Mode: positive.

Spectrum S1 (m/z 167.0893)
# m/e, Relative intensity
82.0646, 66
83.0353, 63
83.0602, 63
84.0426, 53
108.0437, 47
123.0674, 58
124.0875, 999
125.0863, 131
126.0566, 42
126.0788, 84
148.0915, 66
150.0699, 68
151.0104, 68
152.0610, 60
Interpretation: Tentative composition C9H12NO2+. What was isolated is the M+1 isotope of that ion. Estimated probability 0.86. Observed at 7.9 min.

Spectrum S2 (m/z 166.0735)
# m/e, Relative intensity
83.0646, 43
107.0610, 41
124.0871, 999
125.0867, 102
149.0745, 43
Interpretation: Tentative composition C6H8N5O+. This scan alone may not settle the call. Observed at 10.0 min.

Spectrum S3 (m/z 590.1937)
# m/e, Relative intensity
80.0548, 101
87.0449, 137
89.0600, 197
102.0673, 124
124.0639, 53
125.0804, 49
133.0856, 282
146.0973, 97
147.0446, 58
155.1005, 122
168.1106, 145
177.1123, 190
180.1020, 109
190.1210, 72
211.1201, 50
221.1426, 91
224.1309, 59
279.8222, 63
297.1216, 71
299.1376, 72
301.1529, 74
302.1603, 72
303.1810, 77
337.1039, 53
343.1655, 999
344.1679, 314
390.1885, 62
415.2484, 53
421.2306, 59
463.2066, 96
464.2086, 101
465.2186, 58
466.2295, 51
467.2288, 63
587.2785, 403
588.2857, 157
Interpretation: By mass alone: 146.0973 C10H12N+, 89.0600 C4H9O2+, 87.0449 C4H7O2+. Often a marker: 89.0600 (polyethylene glycol unit); isomers are possible. Observed at 4.3 min.

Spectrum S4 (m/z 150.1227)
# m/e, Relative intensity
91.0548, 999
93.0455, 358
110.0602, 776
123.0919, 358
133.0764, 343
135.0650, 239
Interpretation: Not annotated. Observed at 10.1 min.

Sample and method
Source: Homo sapiens
Mass spectrometer: impact
Study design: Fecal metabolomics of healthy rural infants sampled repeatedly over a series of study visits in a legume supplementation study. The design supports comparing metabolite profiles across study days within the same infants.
Extract: ethanol-water (9:1)
Time: day 18
Material: feces
Method: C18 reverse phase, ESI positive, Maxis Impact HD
Clinical group: healthy
Dataset: Malawi Legume Study
Keywords: Stool, metabolomics
